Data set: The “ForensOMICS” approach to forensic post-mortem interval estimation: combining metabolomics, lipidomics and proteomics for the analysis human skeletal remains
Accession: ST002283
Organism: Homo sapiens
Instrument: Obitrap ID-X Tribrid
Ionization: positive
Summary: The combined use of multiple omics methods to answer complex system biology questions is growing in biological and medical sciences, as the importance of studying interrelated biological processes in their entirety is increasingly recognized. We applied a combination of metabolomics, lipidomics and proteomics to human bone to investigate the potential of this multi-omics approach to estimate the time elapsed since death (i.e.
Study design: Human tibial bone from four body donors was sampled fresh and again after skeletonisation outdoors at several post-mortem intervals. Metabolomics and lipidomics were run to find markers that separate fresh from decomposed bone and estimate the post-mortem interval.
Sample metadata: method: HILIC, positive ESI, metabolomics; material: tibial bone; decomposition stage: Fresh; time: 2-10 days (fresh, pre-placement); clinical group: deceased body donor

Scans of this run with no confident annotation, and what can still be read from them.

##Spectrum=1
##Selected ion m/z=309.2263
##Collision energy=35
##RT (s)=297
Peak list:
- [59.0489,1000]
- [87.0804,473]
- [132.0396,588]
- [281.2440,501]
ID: Tentatively PPG (5), CC(O)COC(C)COC(C)COC(C)COC(C)CO (C15H32O6, [M+H]+). Confidence 0.51.
Possible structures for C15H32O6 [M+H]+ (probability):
  PPG (5), CC(O)COC(C)COC(C)COC(C)COC(C)CO 0.51
  none of these 0.49

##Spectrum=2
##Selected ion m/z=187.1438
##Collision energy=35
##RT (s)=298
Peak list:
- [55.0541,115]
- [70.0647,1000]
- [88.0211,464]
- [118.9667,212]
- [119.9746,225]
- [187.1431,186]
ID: Assigned ions: 70.0647 C4H8N+, 55.0541 C4H7+. Ion C9H19N2O2+, likely [M+H]+ of C9H18N2O2; structure open. Confidence 0.75. The spectrum may be mixed.

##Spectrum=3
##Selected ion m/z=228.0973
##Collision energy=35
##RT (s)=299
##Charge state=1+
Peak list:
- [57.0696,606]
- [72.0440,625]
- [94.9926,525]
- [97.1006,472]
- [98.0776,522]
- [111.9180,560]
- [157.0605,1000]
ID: Fragments: 157.0605 C6H9N2O3+, 72.0440 C3H6NO+. Ion formula probably C9H14N3O4+. Confidence 0.69.

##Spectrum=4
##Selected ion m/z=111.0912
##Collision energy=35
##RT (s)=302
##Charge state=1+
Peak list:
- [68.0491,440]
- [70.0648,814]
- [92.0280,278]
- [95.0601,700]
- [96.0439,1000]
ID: Fragments: 95.0601 C5H7N2+, 70.0648 C4H8N+. The ion is C6H11N2+. Confidence 0.99.

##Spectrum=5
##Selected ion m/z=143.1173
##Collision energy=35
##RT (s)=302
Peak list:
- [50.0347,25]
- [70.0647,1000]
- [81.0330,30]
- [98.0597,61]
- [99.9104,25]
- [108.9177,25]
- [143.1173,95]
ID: Ion C7H15N2O+, likely [M+H]+ of C7H14N2O; structure open. Confidence 0.74.
Possible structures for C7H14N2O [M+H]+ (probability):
  N,N-dimethylpyrrolidine-2-carboxamide, CN(C)C(=O)C1CCCN1 0.20
  none of these 0.80

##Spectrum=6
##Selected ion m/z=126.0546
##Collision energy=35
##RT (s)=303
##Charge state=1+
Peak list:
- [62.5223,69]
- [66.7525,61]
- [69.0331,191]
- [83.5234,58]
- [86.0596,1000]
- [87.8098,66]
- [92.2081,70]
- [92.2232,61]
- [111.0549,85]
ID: The ion is C6H8NO2+. Confidence 0.99.
Possible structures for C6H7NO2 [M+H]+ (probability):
  1-(2-oxoethenyl)pyrrolidin-2-one, O=C=CN1CCCC1=O 0.11
  none of these 0.89

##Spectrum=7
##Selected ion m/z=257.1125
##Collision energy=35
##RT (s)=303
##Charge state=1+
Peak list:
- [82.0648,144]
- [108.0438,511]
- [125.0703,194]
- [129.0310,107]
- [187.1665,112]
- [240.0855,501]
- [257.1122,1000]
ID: Precursor loses NH3 to 240.0855, C5H8O4 to 125.0703. Tentatively 1-(beta-Ribofuranosyl)-1,4-dihydronicotinamide, NC(=O)C1=CN(C2OC(CO)C(O)C2O)C=CC1 (C11H16N2O5, [M+H]+). Confidence 0.56.
Possible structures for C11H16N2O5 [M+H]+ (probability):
  1-(beta-Ribofuranosyl)-1,4-dihydronicotinamide, NC(=O)C1=CN(C2OC(CO)C(O)C2O)C=CC1 0.56
  NC(=O)C1=CN(C2(O)COC(CO)C2O)C=CC1 0.03
  none of these 0.41

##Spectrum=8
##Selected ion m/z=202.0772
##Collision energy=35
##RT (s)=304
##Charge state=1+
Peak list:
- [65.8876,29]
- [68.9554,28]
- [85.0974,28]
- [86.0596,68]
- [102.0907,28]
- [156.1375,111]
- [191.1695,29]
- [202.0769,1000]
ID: No formula scored well. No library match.

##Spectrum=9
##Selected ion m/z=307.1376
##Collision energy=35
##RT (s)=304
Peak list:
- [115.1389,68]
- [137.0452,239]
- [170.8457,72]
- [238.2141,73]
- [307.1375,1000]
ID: Ion formula probably C12H20N4NaO4+. Another ion of the same compound would help confirm this. Confidence 0.84.

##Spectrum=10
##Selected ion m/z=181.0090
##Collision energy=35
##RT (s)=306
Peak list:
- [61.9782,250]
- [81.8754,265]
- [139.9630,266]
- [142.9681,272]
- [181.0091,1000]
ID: Likely inorganic or metal-containing ion. Confidence 0.65.

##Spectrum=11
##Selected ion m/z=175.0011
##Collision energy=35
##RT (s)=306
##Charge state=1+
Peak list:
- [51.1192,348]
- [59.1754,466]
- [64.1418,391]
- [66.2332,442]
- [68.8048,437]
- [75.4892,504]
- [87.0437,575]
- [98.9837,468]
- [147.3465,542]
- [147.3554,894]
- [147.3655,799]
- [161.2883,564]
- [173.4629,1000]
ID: Ion formula probably C5H4KN4O+. Another ion of the same compound would help confirm this. Some main peaks are unassigned, so the spectrum may be mixed.

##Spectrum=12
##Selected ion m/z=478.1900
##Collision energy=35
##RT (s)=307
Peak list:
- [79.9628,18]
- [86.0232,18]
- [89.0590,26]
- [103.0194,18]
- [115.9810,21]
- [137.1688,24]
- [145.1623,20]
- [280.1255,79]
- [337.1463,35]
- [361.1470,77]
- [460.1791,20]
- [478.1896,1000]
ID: Precursor loses H2O to 460.1791. No formula scored well. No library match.

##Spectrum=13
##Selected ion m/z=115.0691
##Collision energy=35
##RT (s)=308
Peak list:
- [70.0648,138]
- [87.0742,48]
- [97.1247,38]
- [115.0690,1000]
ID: Precursor loses CO to 87.0742. The ion is C4H8N3O+. What was isolated is the M+1 isotope of that ion.

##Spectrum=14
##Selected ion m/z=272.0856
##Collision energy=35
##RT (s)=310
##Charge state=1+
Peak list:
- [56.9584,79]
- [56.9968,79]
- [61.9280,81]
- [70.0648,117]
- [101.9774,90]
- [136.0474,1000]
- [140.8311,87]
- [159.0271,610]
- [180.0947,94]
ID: No formula scored well. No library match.

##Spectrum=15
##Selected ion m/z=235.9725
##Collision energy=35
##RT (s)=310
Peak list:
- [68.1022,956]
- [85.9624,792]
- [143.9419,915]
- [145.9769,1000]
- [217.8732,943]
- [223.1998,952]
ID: Likely inorganic or metal-containing ion. Confidence 0.65.
